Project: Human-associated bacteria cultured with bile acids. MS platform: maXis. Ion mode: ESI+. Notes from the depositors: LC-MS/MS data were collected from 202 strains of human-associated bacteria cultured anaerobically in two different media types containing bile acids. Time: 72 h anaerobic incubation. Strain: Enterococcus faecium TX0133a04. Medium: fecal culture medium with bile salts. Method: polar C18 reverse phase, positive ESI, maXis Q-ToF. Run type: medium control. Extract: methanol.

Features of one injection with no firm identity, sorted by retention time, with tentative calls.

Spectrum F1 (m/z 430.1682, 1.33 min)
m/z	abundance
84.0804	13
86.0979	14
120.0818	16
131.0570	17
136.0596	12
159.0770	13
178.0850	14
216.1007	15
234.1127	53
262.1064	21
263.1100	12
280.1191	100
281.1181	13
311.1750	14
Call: Ion C19H28NO10+, likely [M+H]+ of C19H27NO10; structure open. A better scan would help confirm this. Estimated probability 0.80.
Peak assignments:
  281.1181 = C18H17O3+
  280.1191 = C14H18NO5+
  262.1064 = C14H16NO4+
  234.1127 = C13H16NO3+
  216.1007 = C13H14NO2+
  136.0596 = C4H10NO4+
  84.0804 = C5H10N+

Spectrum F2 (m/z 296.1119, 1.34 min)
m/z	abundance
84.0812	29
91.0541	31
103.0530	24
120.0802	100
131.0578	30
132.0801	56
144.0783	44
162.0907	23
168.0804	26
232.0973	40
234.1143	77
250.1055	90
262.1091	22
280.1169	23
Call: Ion C14H18NO6+, likely [M+H]+ of C14H17NO6; structure open. Estimated probability 0.85.
Peak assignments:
  232.0973 = C13H14NO3+ loss of CH2O2 + H2O
  168.0804 = C12H10N+
  162.0907 = C10H12NO+
  132.0801 = C9H10N+
  120.0802 = C8H10N+
  91.0541 = C7H7+
  84.0812 = C5H10N+
Chance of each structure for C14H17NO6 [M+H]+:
  2-[[(1R)-1-carboxy-2-phenylethyl]amino]pentanedioic acid, O=C(O)CCC(NC(Cc1ccccc1)C(=O)O)C(=O)O, p=0.19
  something else, p=0.81

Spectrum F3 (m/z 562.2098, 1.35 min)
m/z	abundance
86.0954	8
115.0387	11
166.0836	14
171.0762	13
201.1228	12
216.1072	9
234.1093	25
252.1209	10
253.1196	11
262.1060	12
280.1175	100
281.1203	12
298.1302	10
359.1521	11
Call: Best ion formula, uncertain: C24H36NO14+. A better scan would help confirm this. Estimated probability 0.66.
Peak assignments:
  298.1302 = C14H20NO6+
  280.1175 = C14H18NO5+
  262.1060 = C14H16NO4+
  115.0387 = C5H7O3+

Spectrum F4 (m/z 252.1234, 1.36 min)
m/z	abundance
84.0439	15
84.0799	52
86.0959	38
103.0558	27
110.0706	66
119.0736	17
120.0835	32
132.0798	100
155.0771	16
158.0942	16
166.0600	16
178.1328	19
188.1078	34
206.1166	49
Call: Ion C13H18NO4+, likely [M+H]+ of C13H17NO4; structure open. Estimated probability 0.80.
Peak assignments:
  206.1166 = C12H16NO2+ loss of CH2O2
  188.1078 = C12H14NO+ loss of CH2O2 + H2O
  132.0798 = C9H10N+
  119.0736 = C8H9N+•
  86.0959 = C5H12N+
  84.0799 = C5H10N+
  84.0439 = C4H6NO+
Chance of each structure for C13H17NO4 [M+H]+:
  2-[(2-ethoxyacetyl)amino]-3-phenylpropanoic acid, CCOCC(=O)NC(Cc1ccccc1)C(=O)O, p=0.14
  Dimethachlor OXA, COCCN(C(=O)C(=O)O)c1c(C)cccc1C, p=0.13
  methyl (2S)-2-[(2-methoxyacetyl)amino]-3-phenylpropanoate, COCC(=O)NC(Cc1ccccc1)C(=O)OC, p=0.06
  something else, p=0.67

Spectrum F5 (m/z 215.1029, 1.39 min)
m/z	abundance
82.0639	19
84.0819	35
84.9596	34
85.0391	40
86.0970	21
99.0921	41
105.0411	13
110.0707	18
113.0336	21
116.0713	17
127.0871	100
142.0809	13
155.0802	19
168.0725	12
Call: Ion C9H15N2O4+, likely [M+H]+ of C9H14N2O4; structure open. Estimated probability 0.76.
Peak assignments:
  127.0871 = C6H11N2O+ loss of C3H4O3
  116.0713 = C5H10NO2+ loss of C4H5NO2
  113.0336 = C4H5N2O2+
  99.0921 = C5H11N2+
  86.0970 = C5H12N+
  85.0391 = C3H5N2O+

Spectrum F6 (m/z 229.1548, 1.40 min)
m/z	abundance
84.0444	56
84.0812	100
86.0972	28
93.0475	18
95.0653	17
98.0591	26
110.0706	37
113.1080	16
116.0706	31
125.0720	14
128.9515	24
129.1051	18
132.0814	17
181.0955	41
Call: Ion C11H21N2O3+, likely [M+H]+ of C11H20N2O3; structure open.

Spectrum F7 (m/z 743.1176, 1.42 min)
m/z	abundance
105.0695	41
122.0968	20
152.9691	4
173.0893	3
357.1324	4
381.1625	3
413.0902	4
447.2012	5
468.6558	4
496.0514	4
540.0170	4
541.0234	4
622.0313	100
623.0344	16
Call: Fragments with one fitting formula: 122.0968 C8H12N+, 105.0695 C8H9+.

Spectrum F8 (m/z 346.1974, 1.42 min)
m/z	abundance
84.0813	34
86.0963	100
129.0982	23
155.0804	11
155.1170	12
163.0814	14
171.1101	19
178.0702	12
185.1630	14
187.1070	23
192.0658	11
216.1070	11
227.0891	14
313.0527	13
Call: Best ion formula, uncertain: C15H28N3O6+. Estimated probability 0.53.
Peak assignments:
  227.0891 = C9H13N3O4+•
  187.1070 = C8H15N2O3+
  178.0702 = C6H12NO5+
  155.1170 = C8H15N2O+
  86.0963 = C5H12N+
  84.0813 = C5H10N+
Chance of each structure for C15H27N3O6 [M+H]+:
  Leu-Asp-Val, CC(C)CC(N)C(=O)NC(CC(=O)O)C(=O)NC(C(=O)O)C(C)C, p=0.07
  Ile-Val-Asp, CCC(C)C(N)C(=O)NC(C(=O)NC(CC(=O)O)C(=O)O)C(C)C, p=0.04
  Leu-Val-Asp, CC(C)CC(N)C(=O)NC(C(=O)NC(CC(=O)O)C(=O)O)C(C)C, p=0.04
  CC(C)(C)NC(=O)NC(C(=O)NC(CC(=O)O)C(=O)O)C(C)(C)C (in silico), p=0.04
  something else, p=0.81

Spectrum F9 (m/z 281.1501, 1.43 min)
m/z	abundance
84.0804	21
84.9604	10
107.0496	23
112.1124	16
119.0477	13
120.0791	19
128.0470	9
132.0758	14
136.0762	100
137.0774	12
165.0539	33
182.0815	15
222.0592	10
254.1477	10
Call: Ion C14H21N2O4+, likely [M+H]+ of C14H20N2O4; structure open. Estimated probability 0.80.
Peak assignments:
  182.0815 = C9H12NO3+ loss of C5H9NO
  165.0539 = C9H9O3+
  136.0762 = C8H10NO+
  112.1124 = C7H14N+
  107.0496 = C7H7O+
  84.0804 = C5H10N+
Chance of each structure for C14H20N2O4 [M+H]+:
  2-(4-aminopentanoylamino)-3-(4-hydroxyphenyl)propanoic acid, CC(N)CCC(=O)NC(Cc1ccc(O)cc1)C(=O)O, p=0.14
  CC(C)(N)CC(=O)NC(Cc1ccc(O)cc1)C(=O)O, p=0.10
  2-(3-aminopentanoylamino)-3-(4-hydroxyphenyl)propanoic acid, CCC(N)CC(=O)NC(Cc1ccc(O)cc1)C(=O)O, p=0.07
  CC(C)(CN)C(=O)NC(Cc1ccc(O)cc1)C(=O)O, p=0.05
  CCCC(N)C(=O)NC(Cc1ccc(O)cc1)C(=O)O, p=0.04
  something else, p=0.60

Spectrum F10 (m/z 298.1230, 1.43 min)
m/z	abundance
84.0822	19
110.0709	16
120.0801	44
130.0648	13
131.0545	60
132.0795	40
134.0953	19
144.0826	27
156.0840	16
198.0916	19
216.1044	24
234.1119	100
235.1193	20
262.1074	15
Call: Fragments with one fitting formula: 130.0648 C9H8N+, 120.0801 C8H10N+, 110.0709 C5H8N3+.

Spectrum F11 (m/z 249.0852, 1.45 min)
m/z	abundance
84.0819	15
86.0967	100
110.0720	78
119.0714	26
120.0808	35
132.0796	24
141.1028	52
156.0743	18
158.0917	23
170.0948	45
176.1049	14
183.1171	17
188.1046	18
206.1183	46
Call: Ion C10H14N2NaO4+, likely [M+Na]+ of C10H14N2O4; structure open. A better scan would help confirm this. Estimated probability 0.73.
Peak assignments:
  141.1028 = C7H13N2O+
  120.0808 = C8H10N+
  86.0967 = C5H12N+
Chance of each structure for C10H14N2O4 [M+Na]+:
  Carbidopa, CC(Cc1ccc(O)c(O)c1)(NN)C(=O)O, p=0.28
  Porphobilinogen, NCc1[nH]cc(CCC(=O)O)c1CC(=O)O, p=0.08
  something else, p=0.64

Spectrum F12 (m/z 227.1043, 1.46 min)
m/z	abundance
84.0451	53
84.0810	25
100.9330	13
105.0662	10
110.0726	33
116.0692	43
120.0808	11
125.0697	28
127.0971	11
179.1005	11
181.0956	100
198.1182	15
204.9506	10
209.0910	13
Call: Best ion formula, uncertain: C10H15N2O4+. A better scan would help confirm this.

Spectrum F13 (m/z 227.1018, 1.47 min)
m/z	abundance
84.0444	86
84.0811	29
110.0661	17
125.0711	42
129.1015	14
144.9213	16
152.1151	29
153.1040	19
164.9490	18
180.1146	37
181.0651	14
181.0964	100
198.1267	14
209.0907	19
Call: Best ion formula, uncertain: C10H15N2O4+.

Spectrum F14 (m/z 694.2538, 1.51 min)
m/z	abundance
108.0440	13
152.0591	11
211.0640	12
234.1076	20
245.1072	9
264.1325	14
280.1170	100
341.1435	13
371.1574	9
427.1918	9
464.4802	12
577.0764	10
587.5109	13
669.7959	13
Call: Best ion formula, uncertain: C29H44NO18+. A better scan would help confirm this. Estimated probability 0.78.
Peak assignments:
  341.1435 = C13H25O10+
  280.1170 = C14H18NO5+
  211.0640 = C13H9NO2+•

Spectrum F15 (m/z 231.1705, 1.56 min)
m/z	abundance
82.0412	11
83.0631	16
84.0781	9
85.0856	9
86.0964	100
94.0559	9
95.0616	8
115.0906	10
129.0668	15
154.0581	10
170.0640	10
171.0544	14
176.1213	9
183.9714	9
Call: Best ion formula, uncertain: C11H23N2O3+. Estimated probability 0.57.
Peak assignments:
  129.0668 = C5H9N2O2+
  86.0964 = C5H12N+

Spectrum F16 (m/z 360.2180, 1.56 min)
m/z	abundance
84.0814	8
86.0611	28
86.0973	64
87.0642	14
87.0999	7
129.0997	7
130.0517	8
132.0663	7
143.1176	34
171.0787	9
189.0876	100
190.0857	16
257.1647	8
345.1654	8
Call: Best ion formula, uncertain: C21H30NO4+. A better scan would help confirm this. Much of the strong signal is not assigned to this ion.

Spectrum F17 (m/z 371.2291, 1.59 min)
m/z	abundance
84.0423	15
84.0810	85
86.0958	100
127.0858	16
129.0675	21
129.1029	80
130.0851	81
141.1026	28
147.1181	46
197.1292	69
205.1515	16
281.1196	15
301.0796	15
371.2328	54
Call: Fragments with one fitting formula: 141.1026 C7H13N2O+, 129.1029 C6H13N2O+, 86.0958 C5H12N+, 84.0810 C5H10N+. Candidate ion formulas, none certain: C17H31N4O5+ (58% of fragment height).

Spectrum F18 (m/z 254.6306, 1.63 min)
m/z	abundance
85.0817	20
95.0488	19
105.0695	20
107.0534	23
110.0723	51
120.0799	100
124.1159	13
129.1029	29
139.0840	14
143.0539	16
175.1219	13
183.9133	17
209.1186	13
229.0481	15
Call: No confident match or formula.

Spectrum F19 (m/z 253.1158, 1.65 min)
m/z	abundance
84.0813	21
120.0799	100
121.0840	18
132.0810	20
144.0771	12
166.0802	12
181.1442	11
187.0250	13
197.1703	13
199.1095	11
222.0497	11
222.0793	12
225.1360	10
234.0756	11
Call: Best ion formula, uncertain: C10H18N2NaO4+. Estimated probability 0.53.
Peak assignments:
  132.0810 = C9H10N+
  120.0799 = C8H10N+
  84.0813 = C5H10N+
Chance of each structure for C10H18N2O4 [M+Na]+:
  N,N'-Diacetyl-lysine, CC(=O)NCCCCC(NC(C)=O)C(=O)O, p=0.32
  2-[[(2S)-2-acetamido-4-methylpentanoyl]amino]acetic acid, CC(=O)NC(CC(C)C)C(=O)NCC(=O)O, p=0.05
  something else, p=0.63

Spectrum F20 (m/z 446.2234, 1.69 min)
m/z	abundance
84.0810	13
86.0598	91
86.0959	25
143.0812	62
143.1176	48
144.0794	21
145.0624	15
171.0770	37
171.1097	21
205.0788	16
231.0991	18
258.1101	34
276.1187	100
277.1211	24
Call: Ion C18H32N5O8+, likely [M+H]+ of C18H31N5O8; structure open. A better scan would help confirm this. Estimated probability 0.85.
Peak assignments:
  276.1187 = C10H18N3O6+
  258.1101 = C12H18O6+•
  231.0991 = C12H13N3O2+•
  171.0770 = C7H11N2O3+
  143.1176 = C7H15N2O+
  143.0812 = C6H11N2O2+
  86.0959 = C5H12N+
  86.0598 = C4H8NO+
  84.0810 = C5H10N+

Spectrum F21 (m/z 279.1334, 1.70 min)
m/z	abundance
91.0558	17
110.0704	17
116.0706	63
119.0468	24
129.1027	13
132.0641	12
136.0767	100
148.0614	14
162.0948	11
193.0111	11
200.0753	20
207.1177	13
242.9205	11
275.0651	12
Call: Best ion formula, uncertain: C14H19N2O4+.

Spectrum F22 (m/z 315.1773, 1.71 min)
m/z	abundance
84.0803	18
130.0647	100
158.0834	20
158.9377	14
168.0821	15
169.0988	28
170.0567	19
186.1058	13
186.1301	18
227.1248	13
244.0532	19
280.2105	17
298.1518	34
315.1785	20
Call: Precursor loses NH3 to 298.1518. Fragments with one fitting formula: 130.0647 C9H8N+, 84.0803 C5H10N+.

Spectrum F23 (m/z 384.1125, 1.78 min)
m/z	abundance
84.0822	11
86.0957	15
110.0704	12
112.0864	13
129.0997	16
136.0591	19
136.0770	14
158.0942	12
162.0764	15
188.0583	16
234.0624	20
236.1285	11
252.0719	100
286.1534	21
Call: [M+H]+ of C14H17N5O8; best candidate, uncertain: S-N6-succinyladenosine, O=C(O)CC(Nc1ncnc2c1ncn2C1OC(CO)C(O)C1O)C(=O)O. A better scan would help confirm this. Estimated probability 0.69.
Peak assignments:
  234.0624 = C9H8N5O3+
  188.0583 = C10H8N2O2+•
  112.0864 = C5H10N3+
  110.0704 = C5H8N3+
  86.0957 = C5H12N+
Chance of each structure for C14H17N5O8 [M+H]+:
  S-N6-succinyladenosine, O=C(O)CC(Nc1ncnc2c1ncn2C1OC(CO)C(O)C1O)C(=O)O, p=0.69
  something else, p=0.31

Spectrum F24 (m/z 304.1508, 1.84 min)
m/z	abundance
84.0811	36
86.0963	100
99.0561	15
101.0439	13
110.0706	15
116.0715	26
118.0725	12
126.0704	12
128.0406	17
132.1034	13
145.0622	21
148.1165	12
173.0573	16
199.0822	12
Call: The ion is C12H22N3O6+. A better scan would help confirm this. Estimated probability 0.93.
Peak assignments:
  173.0573 = C9H7N3O+•
  116.0715 = C5H10NO2+
  110.0706 = C5H8N3+
  99.0561 = C4H7N2O+
  86.0963 = C5H12N+
  84.0811 = C5H10N+
Chance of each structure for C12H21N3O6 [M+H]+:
  Asp-Gly-Leu, CC(C)CC(NC(=O)CNC(=O)C(N)CC(=O)O)C(=O)O, p=0.13
  Asp-Gly-Ile, CCC(C)C(NC(=O)CNC(=O)C(N)CC(=O)O)C(=O)O, p=0.08
  Gly-Asp-Leu, CC(C)CC(NC(=O)C(CC(=O)O)NC(=O)CN)C(=O)O, p=0.08
  Leu-Gly-Asp, CC(C)CC(N)C(=O)NCC(=O)NC(CC(=O)O)C(=O)O, p=0.04
  something else, p=0.67

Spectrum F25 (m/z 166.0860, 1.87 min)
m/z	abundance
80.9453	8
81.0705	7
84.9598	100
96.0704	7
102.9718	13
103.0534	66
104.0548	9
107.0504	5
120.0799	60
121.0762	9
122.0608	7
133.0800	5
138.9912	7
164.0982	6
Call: The ion is C9H12NO2+. A better scan would help confirm this. Estimated probability 0.94.
Peak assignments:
  122.0608 = C7H8NO+ loss of C2H4O
  120.0799 = C8H10N+ loss of CH2O2
  103.0534 = C8H7+ loss of CH5NO2
  81.0705 = C6H9+ loss of C3H3NO2

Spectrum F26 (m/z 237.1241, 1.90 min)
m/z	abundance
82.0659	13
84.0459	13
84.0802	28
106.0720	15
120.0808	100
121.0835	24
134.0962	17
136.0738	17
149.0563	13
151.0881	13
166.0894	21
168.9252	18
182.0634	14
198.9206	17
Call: Best ion formula, uncertain: C12H17N2O3+. Much of the strong signal is not assigned to this ion.

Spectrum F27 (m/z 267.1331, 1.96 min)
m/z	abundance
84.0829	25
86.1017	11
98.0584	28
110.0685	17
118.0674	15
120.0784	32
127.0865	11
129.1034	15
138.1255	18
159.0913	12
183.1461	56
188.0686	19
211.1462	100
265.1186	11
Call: Best ion formula, uncertain: C13H19N2O4+. A better scan would help confirm this. Much of the strong signal is not assigned to this ion.

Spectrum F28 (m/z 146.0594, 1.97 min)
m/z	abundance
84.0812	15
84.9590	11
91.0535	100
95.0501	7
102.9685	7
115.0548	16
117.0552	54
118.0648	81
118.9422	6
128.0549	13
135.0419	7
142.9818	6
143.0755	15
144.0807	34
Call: The ion is C9H8NO+. Class: Indoles and derivatives. A better scan would help confirm this. Estimated probability 0.96.
Peak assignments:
  118.0648 = C8H8N+ loss of CO
  91.0535 = C7H7+ loss of C2HNO

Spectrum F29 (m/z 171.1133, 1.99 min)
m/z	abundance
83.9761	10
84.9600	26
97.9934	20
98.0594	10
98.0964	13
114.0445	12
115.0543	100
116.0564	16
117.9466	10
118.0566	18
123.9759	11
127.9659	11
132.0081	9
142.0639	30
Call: Best ion formula, uncertain: C8H15N2O2+. Much of the strong signal is not assigned to this ion.
